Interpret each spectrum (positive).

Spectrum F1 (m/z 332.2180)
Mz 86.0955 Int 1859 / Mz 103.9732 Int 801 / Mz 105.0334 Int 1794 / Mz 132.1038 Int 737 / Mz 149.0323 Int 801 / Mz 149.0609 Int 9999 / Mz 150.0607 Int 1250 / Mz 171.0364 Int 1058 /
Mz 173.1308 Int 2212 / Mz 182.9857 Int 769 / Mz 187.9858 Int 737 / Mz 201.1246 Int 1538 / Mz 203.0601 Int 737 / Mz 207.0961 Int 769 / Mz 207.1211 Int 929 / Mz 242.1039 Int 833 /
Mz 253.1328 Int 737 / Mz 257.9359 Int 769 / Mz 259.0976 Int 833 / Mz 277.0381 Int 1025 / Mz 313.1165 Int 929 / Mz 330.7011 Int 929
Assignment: C15H30N3O5+; most likely C15H29N3O5 as [M+H]+. No structure assigned. A better scan would help confirm this. Retention 2.5 min.
Structure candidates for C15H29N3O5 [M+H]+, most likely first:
Ser-Leu-Leu, CC(C)CC(NC(=O)C(CC(C)C)NC(=O)C(N)CO)C(=O)O 14%
Ser-Ile-Leu, CCC(C)C(NC(=O)C(N)CO)C(=O)NC(CC(C)C)C(=O)O 4%
Ser-Leu-Ile, CCC(C)C(NC(=O)C(CC(C)C)NC(=O)C(N)CO)C(=O)O 4%
Ser-Ile-Ile, CCC(C)C(NC(=O)C(NC(=O)C(N)CO)C(C)CC)C(=O)O 3%
something else 75%
Peak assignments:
86.0955 C5H12N+
105.0334 C7H5O+
149.0609 C9H9O2+ (C6H21N3O3 lost)
201.1246 C9H17N2O3+ (C6H13NO2 lost)
207.0961 C7H15N2O5+ (C8H15N lost)

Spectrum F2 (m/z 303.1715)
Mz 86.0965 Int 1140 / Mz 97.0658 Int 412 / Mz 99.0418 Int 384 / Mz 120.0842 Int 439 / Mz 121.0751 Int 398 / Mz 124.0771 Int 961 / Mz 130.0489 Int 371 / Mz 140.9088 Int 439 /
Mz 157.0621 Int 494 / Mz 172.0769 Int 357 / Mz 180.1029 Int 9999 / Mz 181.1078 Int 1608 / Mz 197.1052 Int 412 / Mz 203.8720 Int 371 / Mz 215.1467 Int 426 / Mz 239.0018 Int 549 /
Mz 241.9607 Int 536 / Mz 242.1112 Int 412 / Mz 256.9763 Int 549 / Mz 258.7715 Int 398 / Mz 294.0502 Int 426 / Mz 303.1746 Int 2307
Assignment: Tentative composition C17H23N2O3+. Retention 2.6 min.
Peak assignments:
86.0965 C5H12N+
97.0658 C6H9O+
124.0771 C7H10NO+ (C10H13NO2 lost)
157.0621 C6H9N2O3+ (C11H14 lost)
180.1029 C10H14NO2+ (C7H9NO lost)

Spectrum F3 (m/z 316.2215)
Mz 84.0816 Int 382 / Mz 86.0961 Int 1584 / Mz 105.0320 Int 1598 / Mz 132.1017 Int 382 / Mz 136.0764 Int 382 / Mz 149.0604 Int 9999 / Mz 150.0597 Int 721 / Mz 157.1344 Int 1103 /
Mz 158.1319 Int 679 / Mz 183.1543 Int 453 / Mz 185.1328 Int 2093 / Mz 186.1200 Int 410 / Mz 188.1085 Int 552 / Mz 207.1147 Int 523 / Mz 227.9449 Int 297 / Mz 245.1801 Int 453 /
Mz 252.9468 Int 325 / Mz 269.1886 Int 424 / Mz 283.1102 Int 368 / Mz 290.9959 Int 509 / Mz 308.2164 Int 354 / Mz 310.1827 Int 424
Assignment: C15H30N3O4+; most likely C15H29N3O4 as [M+H]+. No structure assigned. A better scan would help confirm this. Retention 2.6 min.
Structure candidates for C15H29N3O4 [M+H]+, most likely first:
Ala-Leu-Leu, CC(C)CC(NC(=O)C(CC(C)C)NC(=O)C(C)N)C(=O)O 9%
Ala-Leu-Ile, CCC(C)C(NC(=O)C(CC(C)C)NC(=O)C(C)N)C(=O)O 4%
Ala-Ile-Ile, CCC(C)C(NC(=O)C(NC(=O)C(C)N)C(C)CC)C(=O)O 3%
Ala-Ile-Leu, CCC(C)C(NC(=O)C(C)N)C(=O)NC(CC(C)C)C(=O)O 3%
something else 81%
Peak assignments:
86.0961 C5H12N+
149.0604 C9H9O2+ (C6H21N3O2 lost)
157.1344 C8H17N2O+ (C7H13NO3 lost)
185.1328 C14H17+ (CH13N3O4 lost)
188.1085 C12H14NO+ (C3H16N2O3 lost)
269.1886 C14H25N2O3+ (CH5NO lost)

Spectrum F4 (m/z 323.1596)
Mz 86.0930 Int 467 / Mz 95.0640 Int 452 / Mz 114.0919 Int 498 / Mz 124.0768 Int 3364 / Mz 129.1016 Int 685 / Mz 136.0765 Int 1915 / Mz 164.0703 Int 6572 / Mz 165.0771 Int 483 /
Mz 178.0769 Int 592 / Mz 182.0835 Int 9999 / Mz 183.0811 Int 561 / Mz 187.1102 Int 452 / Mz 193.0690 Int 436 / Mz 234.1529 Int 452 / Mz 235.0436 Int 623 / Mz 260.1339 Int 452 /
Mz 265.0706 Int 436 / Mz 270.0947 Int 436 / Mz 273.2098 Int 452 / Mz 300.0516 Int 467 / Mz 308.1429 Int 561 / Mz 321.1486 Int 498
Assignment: Tentative composition C16H23N2O5+. Retention 2.7 min.
Peak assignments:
114.0919 C6H12NO+
124.0768 C7H10NO+ (C9H13NO4 lost)
129.1016 C6H13N2O+ (C10H10O4 lost)
136.0765 C8H10NO+ (C8H13NO4 lost)
164.0703 C9H10NO2+ (C7H13NO3 lost)
165.0771 C6H13O5+ (C10H10N2 lost)
183.0811 C13H11O+ (C3H12N2O4 lost)
187.1102 C13H15O+ (C3H8N2O4 lost)

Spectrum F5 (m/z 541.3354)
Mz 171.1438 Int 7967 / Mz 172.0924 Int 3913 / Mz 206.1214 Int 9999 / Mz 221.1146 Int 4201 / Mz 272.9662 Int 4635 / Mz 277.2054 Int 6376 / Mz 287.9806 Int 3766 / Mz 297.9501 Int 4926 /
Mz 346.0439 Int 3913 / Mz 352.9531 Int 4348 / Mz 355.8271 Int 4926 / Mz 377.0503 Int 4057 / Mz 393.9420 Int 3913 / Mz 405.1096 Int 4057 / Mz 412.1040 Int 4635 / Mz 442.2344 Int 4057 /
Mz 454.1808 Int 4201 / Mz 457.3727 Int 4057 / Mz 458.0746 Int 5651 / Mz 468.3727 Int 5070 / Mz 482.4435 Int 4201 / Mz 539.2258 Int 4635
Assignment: Tentative composition C30H45N4O5+. A better scan would help confirm this. Retention 2.7 min.

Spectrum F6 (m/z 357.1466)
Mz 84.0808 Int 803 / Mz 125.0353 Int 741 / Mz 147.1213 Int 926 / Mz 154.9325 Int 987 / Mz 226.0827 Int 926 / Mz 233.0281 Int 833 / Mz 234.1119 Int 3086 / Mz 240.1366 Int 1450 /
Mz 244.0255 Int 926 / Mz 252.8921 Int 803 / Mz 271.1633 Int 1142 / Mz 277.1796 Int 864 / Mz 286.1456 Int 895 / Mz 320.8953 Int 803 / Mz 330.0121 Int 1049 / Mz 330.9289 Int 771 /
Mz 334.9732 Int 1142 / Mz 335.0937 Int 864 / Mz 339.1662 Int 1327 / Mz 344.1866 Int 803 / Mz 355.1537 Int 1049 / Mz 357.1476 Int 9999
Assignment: Tentative composition C19H21N2O5+. A better scan would help confirm this. Retention 2.7 min.

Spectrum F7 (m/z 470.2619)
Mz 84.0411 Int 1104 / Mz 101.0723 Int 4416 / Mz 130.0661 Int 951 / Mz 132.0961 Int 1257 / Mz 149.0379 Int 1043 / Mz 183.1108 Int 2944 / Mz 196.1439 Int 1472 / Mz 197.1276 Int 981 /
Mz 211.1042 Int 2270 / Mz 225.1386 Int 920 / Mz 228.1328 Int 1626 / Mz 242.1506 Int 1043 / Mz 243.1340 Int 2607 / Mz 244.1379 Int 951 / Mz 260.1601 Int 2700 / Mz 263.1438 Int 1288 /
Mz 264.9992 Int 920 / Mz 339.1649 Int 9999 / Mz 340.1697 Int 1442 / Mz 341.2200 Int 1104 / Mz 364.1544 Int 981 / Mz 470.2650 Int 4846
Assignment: Tentative composition C21H36N5O7+. Retention 2.8 min.
Peak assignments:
101.0723 C4H9N2O+
130.0661 C9H8N+
196.1439 C10H18N3O+
197.1276 C10H17N2O2+
211.1042 C5H15N4O5+
225.1386 C15H17N2+
228.1328 C10H18N3O3+
242.1506 C11H20N3O3+
243.1340 C11H19N2O4+
260.1601 C11H22N3O4+
339.1649 C15H23N4O5+ (C6H13NO2 lost)
341.2200 C16H29N4O4+ (C5H7NO3 lost)
470.2650 C21H36N5O7+ precursor

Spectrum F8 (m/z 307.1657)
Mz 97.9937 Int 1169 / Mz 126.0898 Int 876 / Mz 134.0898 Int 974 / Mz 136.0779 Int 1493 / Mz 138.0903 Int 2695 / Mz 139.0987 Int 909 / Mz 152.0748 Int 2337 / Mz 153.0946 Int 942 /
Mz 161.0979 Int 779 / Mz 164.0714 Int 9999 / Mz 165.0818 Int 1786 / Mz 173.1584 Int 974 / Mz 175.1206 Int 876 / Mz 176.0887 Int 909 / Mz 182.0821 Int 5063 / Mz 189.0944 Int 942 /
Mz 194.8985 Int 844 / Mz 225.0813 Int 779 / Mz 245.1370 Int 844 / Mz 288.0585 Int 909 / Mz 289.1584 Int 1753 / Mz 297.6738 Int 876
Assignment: Tentative composition C16H23N2O4+. Retention 2.9 min.
Peak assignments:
138.0903 C8H12NO+ (C8H11NO3 lost)
164.0714 C9H10NO2+ (C7H13NO2 lost)
182.0821 C9H12NO3+ (C7H11NO lost)

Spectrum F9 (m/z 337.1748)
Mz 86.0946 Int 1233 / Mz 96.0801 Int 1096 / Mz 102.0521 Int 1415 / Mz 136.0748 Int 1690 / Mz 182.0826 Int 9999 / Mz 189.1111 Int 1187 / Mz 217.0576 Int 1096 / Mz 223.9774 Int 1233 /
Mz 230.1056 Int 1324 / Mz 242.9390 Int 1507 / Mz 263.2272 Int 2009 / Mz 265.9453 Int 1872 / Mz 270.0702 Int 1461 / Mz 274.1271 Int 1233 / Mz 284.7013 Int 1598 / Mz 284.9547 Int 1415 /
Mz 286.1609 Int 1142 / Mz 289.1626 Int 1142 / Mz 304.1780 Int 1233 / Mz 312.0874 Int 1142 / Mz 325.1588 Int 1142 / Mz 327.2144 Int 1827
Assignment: Tentative composition C17H25N2O5+. A better scan would help confirm this. Retention 2.9 min.

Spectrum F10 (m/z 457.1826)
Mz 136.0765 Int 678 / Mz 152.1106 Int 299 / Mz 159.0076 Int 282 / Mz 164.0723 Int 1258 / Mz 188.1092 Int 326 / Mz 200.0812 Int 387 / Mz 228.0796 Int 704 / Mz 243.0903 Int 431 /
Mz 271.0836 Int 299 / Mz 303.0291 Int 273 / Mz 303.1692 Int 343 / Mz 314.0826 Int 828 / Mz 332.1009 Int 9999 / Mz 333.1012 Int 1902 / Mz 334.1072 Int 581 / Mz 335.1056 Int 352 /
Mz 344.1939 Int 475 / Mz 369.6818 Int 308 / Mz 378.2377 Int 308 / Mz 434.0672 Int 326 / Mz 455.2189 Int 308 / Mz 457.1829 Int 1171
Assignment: Unassigned. Retention 3.0 min.

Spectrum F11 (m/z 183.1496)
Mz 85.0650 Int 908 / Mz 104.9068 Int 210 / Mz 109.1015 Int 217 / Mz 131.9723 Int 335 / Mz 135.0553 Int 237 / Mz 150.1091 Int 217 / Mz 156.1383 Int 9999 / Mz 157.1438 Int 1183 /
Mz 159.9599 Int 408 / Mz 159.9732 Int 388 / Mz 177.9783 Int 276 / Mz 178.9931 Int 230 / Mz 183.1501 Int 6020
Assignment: C10H19N2O+; most likely C10H18N2O as [M+H]+. No structure assigned. A better scan would help confirm this. Retention 3.0 min.
Peak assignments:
85.0650 C5H9O+ (C5H10N2 lost)
156.1383 C9H18NO+ (HCN lost)
183.1501 C10H19N2O+ precursor

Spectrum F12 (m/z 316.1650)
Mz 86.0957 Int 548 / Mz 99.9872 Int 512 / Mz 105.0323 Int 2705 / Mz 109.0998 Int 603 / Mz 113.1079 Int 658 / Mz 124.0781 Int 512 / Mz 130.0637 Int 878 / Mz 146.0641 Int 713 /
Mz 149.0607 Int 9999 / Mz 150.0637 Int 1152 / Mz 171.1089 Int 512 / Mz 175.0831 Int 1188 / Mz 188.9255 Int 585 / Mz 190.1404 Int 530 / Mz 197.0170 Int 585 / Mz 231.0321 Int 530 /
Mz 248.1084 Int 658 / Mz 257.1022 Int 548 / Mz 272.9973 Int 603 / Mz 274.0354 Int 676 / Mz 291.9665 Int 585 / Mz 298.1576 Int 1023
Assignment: C17H22N3O3+; most likely C17H21N3O3 as [M+H]+. No structure assigned. A better scan would help confirm this. Retention 3.1 min.
Peak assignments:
86.0957 C5H12N+
109.0998 C8H13+
113.1079 C6H13N2+
130.0637 C9H8N+ (C8H14N2O3 lost)
149.0607 C9H9O2+ (C8H13N3O lost)
298.1576 C17H20N3O2+ (H2O lost)

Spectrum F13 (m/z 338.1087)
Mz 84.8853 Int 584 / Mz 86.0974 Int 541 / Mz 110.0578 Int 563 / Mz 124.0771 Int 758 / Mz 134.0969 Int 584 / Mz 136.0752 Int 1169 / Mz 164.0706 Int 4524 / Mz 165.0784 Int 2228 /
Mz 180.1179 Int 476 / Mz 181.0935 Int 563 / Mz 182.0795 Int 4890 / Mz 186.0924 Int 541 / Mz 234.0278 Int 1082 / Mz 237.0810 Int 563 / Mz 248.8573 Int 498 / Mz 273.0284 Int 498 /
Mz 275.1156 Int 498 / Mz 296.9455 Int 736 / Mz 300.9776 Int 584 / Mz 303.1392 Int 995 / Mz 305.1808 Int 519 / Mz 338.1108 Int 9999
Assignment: Fragments with one fitting formula: 134.0969 C9H12N+, 124.0771 C7H10NO+, 86.0974 C5H12N+. Retention 3.1 min.

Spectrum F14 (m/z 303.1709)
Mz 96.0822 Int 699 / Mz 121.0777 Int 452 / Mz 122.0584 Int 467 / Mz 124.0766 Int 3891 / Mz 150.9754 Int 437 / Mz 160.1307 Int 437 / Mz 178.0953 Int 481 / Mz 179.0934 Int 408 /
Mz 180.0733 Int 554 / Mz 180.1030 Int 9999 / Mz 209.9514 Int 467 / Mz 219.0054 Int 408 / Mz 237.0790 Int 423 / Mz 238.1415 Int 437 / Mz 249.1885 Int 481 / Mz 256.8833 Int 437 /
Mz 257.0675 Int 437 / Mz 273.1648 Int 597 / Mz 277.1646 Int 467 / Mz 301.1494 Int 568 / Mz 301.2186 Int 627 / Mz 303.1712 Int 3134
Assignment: Tentative composition C17H23N2O3+. Retention 3.2 min.
Structure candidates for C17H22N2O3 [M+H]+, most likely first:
CCc1noc(C)c1COc1cc(N(C)C)ccc1C(C)=O 5%
C=CCN(CC=C)C(=O)N(C)CC1COc2ccccc2O1 4%
CCCn1c(C)cc(=O)c(O)c1CNc1ccc(OC)cc1 3%
something else 88%
Peak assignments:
96.0822 C6H10N+
124.0766 C7H10NO+ (C10H13NO2 lost)
180.1030 C10H14NO2+ (C7H9NO lost)
303.1712 C17H23N2O3+ precursor

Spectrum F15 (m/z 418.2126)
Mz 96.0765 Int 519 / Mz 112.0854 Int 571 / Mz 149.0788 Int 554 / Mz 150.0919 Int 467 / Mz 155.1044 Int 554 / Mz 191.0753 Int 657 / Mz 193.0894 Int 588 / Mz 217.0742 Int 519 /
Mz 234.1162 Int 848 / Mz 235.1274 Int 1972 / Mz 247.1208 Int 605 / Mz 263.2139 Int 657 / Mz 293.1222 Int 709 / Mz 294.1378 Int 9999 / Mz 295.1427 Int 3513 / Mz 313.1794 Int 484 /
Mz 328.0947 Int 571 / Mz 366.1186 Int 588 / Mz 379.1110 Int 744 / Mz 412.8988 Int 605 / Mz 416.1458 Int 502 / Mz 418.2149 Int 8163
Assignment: Tentative composition C25H28N3O3+. A better scan would help confirm this. Retention 3.4 min.
Peak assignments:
150.0919 C9H12NO+
313.1794 C20H25O3+ (C5H3N3 lost)
418.2149 C25H28N3O3+ precursor

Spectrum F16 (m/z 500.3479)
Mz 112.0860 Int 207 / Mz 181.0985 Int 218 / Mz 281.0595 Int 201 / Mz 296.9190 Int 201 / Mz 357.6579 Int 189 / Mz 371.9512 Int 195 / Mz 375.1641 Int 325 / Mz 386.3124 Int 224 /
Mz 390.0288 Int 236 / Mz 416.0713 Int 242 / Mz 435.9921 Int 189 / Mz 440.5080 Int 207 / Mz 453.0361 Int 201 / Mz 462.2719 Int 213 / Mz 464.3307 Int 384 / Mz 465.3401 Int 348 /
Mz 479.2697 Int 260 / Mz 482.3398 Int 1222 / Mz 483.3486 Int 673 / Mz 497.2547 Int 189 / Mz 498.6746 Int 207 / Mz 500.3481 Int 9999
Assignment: Formula candidates: C29H46N3O4+ (37% of fragment height). Precursor loses H2O to 482.3398. Retention 3.5 min.

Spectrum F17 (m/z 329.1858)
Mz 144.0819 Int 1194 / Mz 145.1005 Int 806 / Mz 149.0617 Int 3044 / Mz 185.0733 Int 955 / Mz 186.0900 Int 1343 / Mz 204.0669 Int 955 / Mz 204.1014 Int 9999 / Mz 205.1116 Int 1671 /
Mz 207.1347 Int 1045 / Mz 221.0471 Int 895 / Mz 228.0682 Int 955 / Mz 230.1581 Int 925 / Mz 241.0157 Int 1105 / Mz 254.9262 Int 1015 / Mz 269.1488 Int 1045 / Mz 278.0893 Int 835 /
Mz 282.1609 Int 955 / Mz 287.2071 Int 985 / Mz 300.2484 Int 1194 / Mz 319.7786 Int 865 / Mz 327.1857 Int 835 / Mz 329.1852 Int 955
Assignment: C19H25N2O3+; most likely C19H24N2O3 as [M+H]+. No structure assigned. A better scan would help confirm this. Retention 3.6 min.
Peak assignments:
144.0819 C10H10N+ (C9H15NO3 lost)
145.1005 C11H13+ (C8H12N2O3 lost)
186.0900 C12H12NO+ (C7H13NO2 lost)
204.0669 C11H10NO3+ (C8H15N lost)
204.1014 C12H14NO2+ (C7H11NO lost)
329.1852 C19H25N2O3+ precursor

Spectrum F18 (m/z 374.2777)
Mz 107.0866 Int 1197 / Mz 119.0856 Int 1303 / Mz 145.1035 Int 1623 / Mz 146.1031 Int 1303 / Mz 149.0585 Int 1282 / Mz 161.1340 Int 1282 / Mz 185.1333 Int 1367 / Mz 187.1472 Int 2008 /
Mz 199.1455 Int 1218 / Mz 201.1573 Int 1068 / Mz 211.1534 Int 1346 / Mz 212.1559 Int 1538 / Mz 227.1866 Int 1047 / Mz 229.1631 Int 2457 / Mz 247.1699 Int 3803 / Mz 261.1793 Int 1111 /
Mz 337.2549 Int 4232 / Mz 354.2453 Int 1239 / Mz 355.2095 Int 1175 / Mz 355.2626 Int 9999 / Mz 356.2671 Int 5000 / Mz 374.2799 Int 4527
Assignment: Precursor loses H2O to 356.2671. Fragments with one fitting formula: 119.0856 C9H11+, 107.0866 C8H11+. Retention 3.7 min.

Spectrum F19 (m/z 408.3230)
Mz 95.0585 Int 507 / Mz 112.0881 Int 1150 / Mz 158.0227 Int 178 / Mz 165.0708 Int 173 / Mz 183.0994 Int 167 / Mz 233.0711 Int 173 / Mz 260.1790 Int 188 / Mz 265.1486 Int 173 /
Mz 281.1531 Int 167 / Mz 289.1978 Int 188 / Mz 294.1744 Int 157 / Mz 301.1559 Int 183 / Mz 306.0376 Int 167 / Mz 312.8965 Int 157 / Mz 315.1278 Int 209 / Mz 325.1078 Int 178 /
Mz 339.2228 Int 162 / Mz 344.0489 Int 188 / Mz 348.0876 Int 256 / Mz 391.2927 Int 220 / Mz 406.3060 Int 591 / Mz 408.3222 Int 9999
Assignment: Tentative composition C23H42N3O3+. Retention 3.7 min.

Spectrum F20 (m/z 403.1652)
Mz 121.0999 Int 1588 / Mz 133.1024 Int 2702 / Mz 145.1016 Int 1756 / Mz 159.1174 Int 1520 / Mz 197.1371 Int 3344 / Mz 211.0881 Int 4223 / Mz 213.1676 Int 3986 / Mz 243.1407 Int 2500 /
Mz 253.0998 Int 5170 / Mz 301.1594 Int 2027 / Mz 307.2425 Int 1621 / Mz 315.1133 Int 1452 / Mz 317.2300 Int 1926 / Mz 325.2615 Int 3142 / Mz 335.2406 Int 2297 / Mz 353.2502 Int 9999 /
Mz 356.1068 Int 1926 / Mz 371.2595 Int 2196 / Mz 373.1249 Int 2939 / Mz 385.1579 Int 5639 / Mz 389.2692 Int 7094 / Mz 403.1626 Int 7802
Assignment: Fragments with one fitting formula: 159.1174 C12H15+, 145.1016 C11H13+. Retention 3.8 min.

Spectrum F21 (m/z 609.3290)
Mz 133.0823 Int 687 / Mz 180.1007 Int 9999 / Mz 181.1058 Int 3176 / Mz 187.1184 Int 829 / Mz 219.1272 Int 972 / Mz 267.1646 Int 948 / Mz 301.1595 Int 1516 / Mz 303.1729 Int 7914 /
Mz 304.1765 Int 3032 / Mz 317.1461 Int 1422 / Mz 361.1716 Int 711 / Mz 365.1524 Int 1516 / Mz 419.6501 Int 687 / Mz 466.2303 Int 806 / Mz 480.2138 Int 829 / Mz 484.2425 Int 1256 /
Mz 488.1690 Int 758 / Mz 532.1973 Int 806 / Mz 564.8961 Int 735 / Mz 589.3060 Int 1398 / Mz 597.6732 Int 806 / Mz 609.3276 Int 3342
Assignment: Tentative composition C33H45N4O7+. Retention 3.8 min.
Peak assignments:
187.1184 C7H15N4O2+
267.1646 C9H23N4O5+
301.1595 C22H21O+
317.1461 C12H21N4O6+
361.1716 C14H25N4O7+
365.1524 C21H21N2O4+
466.2303 C26H32N3O5+ (C7H13NO2 lost)
484.2425 C26H34N3O6+ (C7H11NO lost)
609.3276 C33H45N4O7+ precursor

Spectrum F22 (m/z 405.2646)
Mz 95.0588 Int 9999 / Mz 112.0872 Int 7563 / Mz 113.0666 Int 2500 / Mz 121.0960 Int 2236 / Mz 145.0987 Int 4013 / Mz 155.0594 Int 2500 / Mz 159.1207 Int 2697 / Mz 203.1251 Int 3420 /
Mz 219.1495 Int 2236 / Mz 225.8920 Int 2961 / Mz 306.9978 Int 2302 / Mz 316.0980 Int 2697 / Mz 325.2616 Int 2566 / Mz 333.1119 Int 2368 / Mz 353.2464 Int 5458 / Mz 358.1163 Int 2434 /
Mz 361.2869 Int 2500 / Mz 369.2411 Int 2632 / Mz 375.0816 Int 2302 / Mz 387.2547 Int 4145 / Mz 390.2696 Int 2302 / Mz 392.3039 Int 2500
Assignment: Ion formula C24H37O5+; adduct and structure open. A better scan would help confirm this. Some main peaks are unassigned, so the spectrum may be mixed. Retention 3.8 min.

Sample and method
Species: Homo sapiens
Instrument: impact
Study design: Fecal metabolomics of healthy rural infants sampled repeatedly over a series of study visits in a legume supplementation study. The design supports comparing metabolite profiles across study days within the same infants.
Extract: ethanol-water (9:1)
Material: feces
Clinical group: healthy
Time: day 2
Method: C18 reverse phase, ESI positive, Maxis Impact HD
Title: Malawi Legume Study
